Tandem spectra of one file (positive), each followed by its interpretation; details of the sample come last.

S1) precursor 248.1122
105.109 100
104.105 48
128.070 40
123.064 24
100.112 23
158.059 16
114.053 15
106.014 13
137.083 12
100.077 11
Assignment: Fragments with one fitting formula: 100.112 C6H14N+. Retention 1.0 min.

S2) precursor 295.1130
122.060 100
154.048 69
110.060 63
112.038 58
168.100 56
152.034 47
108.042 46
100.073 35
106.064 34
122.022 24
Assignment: Unknown. Retention 1.2 min.

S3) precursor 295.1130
108.043 100 C6H6NO+
152.034 54 C7H6NO3+
120.044 49 C7H6NO+
112.039 46 C5H6NO2+
127.040 46 C6H7O3+
143.056 44
122.060 44 C7H8NO+
109.029 37 C6H5O2+
150.053 36 C8H8NO2+
178.046 34
Assignment: Best ion formula, uncertain: C10H19N2O8+. Confidence 0.56. Retention 1.1 min.

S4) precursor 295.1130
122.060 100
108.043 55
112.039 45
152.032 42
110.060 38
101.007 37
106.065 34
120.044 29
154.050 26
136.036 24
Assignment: Fragments with one fitting formula: 106.065 C7H8N+. Formula candidates: C10H19N2O8+ (86% of fragment height). Retention 1.1 min.

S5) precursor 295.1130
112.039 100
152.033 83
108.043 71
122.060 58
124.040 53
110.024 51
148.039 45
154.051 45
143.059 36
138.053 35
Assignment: Fragments with one fitting formula: 110.024 C5H4NO2+. Retention 1.1 min.

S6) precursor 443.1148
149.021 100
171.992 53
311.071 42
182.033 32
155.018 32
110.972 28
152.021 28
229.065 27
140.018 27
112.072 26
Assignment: Losses from the precursor: C5H8O4 to 311.071. Retention 1.2 min.

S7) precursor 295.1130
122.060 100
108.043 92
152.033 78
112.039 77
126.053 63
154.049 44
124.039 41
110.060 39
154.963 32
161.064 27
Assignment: Fragments with one fitting formula: 112.039 C5H6NO2+. Retention 1.1 min.

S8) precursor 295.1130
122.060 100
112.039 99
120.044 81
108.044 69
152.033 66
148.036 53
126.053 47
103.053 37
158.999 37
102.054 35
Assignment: Fragments with one fitting formula: 112.039 C5H6NO2+, 102.054 C4H8NO2+. Retention 1.2 min.

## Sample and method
Species: Oldenlandia diffusa
Instrument: 6545 Q-TOF LC/MS
Preparation in this study: 50% ethanol extract; LC-Q-TOF (Agilent 6545), positive ion mode, data-dependent acquisition.
Material: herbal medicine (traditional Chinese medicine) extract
Extract: 50% ethanol
Study: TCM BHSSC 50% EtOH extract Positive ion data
